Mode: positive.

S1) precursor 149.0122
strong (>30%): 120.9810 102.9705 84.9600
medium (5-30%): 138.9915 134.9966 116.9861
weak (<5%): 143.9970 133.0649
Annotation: Likely inorganic or metal-containing ion. (p = 0.80). Observed at 9.7 min.

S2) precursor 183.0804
strong (>30%): 105.0337 [C7H5O+ benzoyl] 95.0493 [C6H7O+ (loss of C7H4)]
medium (5-30%): 84.9599
weak (<5%): 90.9484
Annotation: [M+H]+ of C13H10O, probably Benzophenone, O=C(c1ccccc1)c1ccccc1. Class: Benzene and substituted derivatives. (p = 0.87). Observed at 9.5 min.
Chance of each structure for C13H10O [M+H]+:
Benzophenone, O=C(c1ccccc1)c1ccccc1: 87%
something else: 13%

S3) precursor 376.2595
strong (>30%): 376.2594 [C21H34N3O3+ precursor] 302.1888 [C17H24N3O2+ (loss of C4H10O)]
medium (5-30%): 299.6808 293.1874 [C16H25N2O3+ (loss of C5H9N)] 292.2033 [C16H26N3O2+ (loss of C5H8O)] 254.8597 232.9292 214.9197 209.1293 [C11H17N2O2+] 181.8878 169.8629 141.0283 115.0872 [C5H11N2O+]
Annotation: Best ion formula, uncertain: C21H34N3O3+. (p = 0.64). Observed at 9.5 min.

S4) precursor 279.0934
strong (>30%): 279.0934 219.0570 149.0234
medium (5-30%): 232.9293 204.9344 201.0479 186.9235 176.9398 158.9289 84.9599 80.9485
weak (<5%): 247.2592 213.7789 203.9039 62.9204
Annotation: Composition C18H16OP+; not identified further. Some main peaks are unassigned, so the spectrum may be mixed. Observed at 9.9 min.

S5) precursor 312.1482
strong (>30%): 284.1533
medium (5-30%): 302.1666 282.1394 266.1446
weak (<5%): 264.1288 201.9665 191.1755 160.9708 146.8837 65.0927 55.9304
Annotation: Reads as calcium adduct ion (CaC14H26NO4+). (p = 0.62). Observed at 9.3 min.

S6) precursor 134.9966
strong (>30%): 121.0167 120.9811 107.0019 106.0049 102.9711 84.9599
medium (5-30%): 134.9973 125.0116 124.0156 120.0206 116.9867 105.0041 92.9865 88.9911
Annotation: Reads as calcium adduct ion (CaC2H7O4+). (p = 0.91). Observed at 9.4 min.

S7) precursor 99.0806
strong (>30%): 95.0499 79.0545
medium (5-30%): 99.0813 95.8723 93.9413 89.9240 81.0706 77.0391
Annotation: Ion C6H11O+, likely [M+H]+ of C6H10O; structure open. Observed at 9.4 min.

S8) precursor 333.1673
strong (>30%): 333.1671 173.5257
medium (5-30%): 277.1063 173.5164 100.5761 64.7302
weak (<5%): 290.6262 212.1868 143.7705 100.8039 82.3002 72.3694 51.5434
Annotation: Composition C17H26NaO5+; not identified further. A better scan would help confirm this. Observed at 9.6 min.

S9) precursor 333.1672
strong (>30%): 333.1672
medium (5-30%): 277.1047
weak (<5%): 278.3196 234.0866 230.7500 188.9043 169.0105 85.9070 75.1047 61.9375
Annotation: Best ion formula, uncertain: C17H26NaO5+. A better scan would help confirm this. Observed at 9.6 min.

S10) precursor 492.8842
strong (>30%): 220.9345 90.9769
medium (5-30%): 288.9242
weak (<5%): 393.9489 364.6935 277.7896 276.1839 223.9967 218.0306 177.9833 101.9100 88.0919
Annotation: Likely inorganic or metal-containing ion. (p = 0.80). Observed at 9.9 min.

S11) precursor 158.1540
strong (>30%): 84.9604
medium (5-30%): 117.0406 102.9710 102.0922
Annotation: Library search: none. No formula scored well. Mass differences fit C4H8 to 102.0922. Observed at 9.3 min.

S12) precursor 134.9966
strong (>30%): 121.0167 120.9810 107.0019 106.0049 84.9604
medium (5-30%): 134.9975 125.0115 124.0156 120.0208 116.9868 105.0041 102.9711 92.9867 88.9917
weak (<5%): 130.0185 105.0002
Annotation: Reads as calcium adduct ion (CaC2H7O4+). (p = 0.91). Observed at 9.9 min.

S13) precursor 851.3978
strong (>30%): 437.1936 [C33H25O+]
medium (5-30%): 438.2005 [C33H26O+•]
Annotation: Best ion formula, uncertain: C48H60NaO12+. (p = 0.52). Observed at 9.7 min.

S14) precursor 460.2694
strong (>30%): 119.0865 [C9H11+]
medium (5-30%): 135.0805 [C9H11O+] 107.0864 [C8H11+]
weak (<5%): 120.0898
Annotation: Best ion formula, uncertain: C26H38NO6+. A better scan would help confirm this. (p = 0.79). Observed at 9.7 min.

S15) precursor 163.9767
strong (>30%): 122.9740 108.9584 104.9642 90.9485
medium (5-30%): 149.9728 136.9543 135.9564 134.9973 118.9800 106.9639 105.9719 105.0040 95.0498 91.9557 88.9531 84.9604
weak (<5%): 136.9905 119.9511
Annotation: Likely inorganic or metal-containing ion. (p = 0.80). Observed at 9.5 min.

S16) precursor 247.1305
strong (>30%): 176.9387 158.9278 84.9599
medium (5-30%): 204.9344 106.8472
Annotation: Composition C13H20NaO3+; not identified further. Another ion of the same compound would help confirm this. Some main peaks are unassigned, so the spectrum may be mixed. Observed at 9.4 min.

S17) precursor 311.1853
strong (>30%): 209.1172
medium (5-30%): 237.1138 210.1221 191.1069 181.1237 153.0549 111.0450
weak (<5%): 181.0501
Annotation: Best ion formula, uncertain: C17H27O5+. Another ion of the same compound would help confirm this. Observed at 9.6 min.

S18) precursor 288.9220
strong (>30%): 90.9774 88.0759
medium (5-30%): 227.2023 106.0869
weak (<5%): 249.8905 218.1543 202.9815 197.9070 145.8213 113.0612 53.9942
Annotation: Likely inorganic or metal-containing ion. (p = 0.80). Observed at 9.5 min.

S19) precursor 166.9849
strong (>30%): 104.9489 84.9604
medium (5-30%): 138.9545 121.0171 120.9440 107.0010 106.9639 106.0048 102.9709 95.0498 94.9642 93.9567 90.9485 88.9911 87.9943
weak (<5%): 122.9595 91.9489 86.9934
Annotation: Likely inorganic or metal-containing ion. (p = 0.80). Observed at 9.8 min.

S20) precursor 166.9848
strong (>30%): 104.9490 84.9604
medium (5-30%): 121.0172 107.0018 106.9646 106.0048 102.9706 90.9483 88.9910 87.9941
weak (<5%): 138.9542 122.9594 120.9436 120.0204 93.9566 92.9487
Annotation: Likely inorganic or metal-containing ion. (p = 0.80). Observed at 9.3 min.

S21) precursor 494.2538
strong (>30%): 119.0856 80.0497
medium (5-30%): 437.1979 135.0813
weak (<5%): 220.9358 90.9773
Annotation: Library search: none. Formula candidates: C29H36NO6+, score 0.82. If right, neutral C29H35NO6, [M+H]+. Under C29H36NO6+: assigned ions: 437.1979 C26H29O6+, 135.0813 C9H11O+, 119.0856 C9H11+, 80.0497 C5H6N+. Observed at 9.7 min.

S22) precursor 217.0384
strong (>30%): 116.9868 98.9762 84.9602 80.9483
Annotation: Likely inorganic or metal-containing ion. (p = 0.80). Observed at 9.7 min.

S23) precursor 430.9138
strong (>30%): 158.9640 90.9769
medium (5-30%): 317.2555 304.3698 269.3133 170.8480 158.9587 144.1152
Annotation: Likely inorganic or metal-containing ion. (p = 0.65). Observed at 9.4 min.

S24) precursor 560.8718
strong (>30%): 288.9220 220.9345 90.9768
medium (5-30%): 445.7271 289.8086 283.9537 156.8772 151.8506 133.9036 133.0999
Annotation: Likely inorganic or metal-containing ion. (p = 0.80). Observed at 9.5 min.

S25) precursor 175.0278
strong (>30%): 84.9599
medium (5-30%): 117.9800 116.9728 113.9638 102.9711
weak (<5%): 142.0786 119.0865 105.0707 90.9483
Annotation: Likely inorganic or metal-containing ion. (p = 0.80). Observed at 9.7 min.

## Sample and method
MS platform: Thermo Fusion
Run type: blank
Study: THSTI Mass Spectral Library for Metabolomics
